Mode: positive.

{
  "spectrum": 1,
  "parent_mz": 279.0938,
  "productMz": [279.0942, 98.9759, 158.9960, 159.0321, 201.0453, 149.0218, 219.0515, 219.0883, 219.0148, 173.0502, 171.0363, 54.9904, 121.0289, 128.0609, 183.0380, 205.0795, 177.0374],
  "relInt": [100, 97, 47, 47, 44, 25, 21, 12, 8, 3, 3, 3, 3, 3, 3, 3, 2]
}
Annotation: The ion is C18H16OP+. Much of the strong signal is not assigned to this ion. tR 2.6 min.

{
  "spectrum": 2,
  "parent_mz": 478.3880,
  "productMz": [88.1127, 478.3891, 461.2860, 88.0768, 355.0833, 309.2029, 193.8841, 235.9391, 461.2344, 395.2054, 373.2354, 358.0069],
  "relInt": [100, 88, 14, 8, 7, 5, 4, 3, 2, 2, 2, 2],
  "label": ["C5H14N+", "precursor", "", "C4H10NO+", "", "", "", "", "", "", "", ""]
}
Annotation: The ion is C29H52NO4+. This scan alone may not settle the call. tR 3.0 min.

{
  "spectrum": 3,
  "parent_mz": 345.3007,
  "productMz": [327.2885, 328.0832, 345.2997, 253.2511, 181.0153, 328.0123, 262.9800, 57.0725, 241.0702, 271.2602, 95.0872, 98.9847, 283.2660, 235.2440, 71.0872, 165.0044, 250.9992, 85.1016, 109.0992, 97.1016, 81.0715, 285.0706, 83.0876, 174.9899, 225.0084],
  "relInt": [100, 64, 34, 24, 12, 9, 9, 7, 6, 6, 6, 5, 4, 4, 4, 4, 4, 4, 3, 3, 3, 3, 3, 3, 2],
  "label": ["C20H39O3+ (H2O lost)", "", "precursor", "C17H33O+ (C3H8O3 lost)", "", "", "", "", "", "", "", "", "", "C17H31+ (C3H10O4 lost)", "", "", "", "", "", "", "", "", "", "", ""]
}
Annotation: Tentatively the lipid MG 17:0 (C20H40O4, [M+H]+). This scan alone may not settle the call. tR 3.1 min.

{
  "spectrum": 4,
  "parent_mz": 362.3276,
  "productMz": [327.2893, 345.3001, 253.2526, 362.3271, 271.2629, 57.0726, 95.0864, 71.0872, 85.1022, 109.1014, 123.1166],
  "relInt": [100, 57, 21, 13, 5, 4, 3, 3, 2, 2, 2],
  "label": ["C20H39O3+ (H2O + NH3 lost)", "C20H41O4+ (NH3 lost)", "C17H33O+ (C3H11NO3 lost)", "precursor", "C17H35O2+ (C3H9NO2 lost)", "", "", "", "", "", ""]
}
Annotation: Likely the lipid MG 17:0 (C20H40O4, [M+NH4]+). tR 3.1 min.

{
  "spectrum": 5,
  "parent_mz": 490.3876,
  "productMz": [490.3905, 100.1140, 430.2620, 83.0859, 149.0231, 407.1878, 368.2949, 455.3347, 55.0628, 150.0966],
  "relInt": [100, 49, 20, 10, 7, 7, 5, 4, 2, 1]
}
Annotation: Best ion formula, uncertain: C30H52NO4+. This scan alone may not settle the call. tR 3.2 min.

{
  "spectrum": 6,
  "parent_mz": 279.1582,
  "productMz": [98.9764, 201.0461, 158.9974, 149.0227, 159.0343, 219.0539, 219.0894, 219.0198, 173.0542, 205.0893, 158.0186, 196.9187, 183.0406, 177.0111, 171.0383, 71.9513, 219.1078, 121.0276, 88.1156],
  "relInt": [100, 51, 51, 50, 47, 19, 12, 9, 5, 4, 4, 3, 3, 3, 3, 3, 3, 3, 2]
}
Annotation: Probably not a sample metabolite as such: calcium adduct ion, CaC10H27N2O4+. tR 3.4 min.

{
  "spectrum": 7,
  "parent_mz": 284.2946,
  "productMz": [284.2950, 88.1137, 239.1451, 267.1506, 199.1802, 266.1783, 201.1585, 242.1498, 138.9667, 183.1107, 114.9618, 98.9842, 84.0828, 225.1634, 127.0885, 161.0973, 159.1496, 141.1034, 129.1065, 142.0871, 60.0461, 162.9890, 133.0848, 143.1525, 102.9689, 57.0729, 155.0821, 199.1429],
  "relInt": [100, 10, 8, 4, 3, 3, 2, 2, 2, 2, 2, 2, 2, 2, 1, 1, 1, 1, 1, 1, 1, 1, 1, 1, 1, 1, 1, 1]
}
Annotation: The ion is C18H38NO+. tR 3.7 min.

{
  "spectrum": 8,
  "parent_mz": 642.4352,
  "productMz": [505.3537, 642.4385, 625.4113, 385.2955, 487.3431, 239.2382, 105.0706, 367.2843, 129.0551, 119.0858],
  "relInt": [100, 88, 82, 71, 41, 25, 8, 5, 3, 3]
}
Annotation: Ranked ion formulas (unconfirmed): C38H60NO7+, score 0.68. The first would be C38H56O7 as [M+NH4]+. Under C38H60NO7+: peaks explained: 625.4113 C38H57O7+, 505.3537 C30H49O6+, 487.3431 C30H47O5+, 385.2955 C22H41O5+, 367.2843 C22H39O4+, 239.2382 C16H31O+, 105.0706 C8H9+. Losses from the precursor: NH3 to 625.4113. tR 4.6 min.

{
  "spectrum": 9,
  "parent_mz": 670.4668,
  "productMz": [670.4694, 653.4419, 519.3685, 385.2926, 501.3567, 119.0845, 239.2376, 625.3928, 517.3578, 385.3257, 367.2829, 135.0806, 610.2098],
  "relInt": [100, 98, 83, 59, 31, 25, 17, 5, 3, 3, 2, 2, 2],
  "label": ["precursor", "C40H61O7+ (NH3 lost)", "C31H51O6+ (C9H13NO lost)", "C22H41O5+", "C31H49O5+ (C9H15NO2 lost)", "C9H11+", "C16H31O+", "", "", "", "", "", ""]
}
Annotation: Best ion formula, uncertain: C40H64NO7+. tR 5.1 min.

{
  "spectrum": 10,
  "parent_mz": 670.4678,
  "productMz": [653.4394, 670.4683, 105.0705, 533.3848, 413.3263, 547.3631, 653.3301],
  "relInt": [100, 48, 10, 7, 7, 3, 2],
  "label": ["C40H61O7+ (NH3 lost)", "precursor", "C8H9+", "C32H53O6+ (C8H11NO lost)", "C24H45O5+", "", ""]
}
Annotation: Tentatively CCCCCCCCCCCCCCCCCC(=O)OCC(O)C1OC(c2ccc(C)cc2)OC2COC(c3ccc(C)cc3)OC21 or a related isomer (C40H60O7, [M+NH4]+). tR 5.6 min.
Chance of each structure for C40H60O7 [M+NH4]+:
- CCCCCCCCCCCCCCCCCC(=O)OCC(O)C1OC(c2ccc(C)cc2)OC2COC(c3ccc(C)cc3)OC21, p=59%
- other, p=41%

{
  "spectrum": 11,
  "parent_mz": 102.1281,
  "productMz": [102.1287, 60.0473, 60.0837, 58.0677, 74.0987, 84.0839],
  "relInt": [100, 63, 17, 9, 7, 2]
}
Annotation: Best ion formula, uncertain: C6H16N+. tR 6.6 min.

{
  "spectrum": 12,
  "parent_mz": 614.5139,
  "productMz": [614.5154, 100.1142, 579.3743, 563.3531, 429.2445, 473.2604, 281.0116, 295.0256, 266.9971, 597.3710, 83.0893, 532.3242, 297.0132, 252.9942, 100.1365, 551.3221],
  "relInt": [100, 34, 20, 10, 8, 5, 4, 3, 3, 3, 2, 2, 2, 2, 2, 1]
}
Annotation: Best ion formula, uncertain: C39H68NO4+. This ion alone may not settle the call. tR 7.2 min.

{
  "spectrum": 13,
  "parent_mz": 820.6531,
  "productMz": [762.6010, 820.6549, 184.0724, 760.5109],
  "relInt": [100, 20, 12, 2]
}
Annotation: Best ion formula, uncertain: C49H91NO6P+. This ion alone may not settle the call. Much of the strong signal is not assigned to this ion. tR 7.4 min.

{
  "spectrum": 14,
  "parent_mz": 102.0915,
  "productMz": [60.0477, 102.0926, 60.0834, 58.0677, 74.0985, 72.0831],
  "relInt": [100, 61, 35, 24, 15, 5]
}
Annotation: Best ion formula, uncertain: C5H12NO+. tR 7.7 min.

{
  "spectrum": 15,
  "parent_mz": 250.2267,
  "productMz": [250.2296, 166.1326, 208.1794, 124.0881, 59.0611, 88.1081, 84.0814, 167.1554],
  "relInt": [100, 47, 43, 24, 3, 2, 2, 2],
  "label": ["precursor", "", "C12H22N3+ (C3H6 lost)", "C6H10N3+ (C9H18 lost)", "C2H7N2+ (C13H21N lost)", "", "C5H10N+ (C10H18N2 lost)", ""]
}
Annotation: Likely formula C15H27N3 ([M+H]+, ion C15H28N3+). tR 7.7 min.

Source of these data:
Run type: standard
Material: lipid standards
Method: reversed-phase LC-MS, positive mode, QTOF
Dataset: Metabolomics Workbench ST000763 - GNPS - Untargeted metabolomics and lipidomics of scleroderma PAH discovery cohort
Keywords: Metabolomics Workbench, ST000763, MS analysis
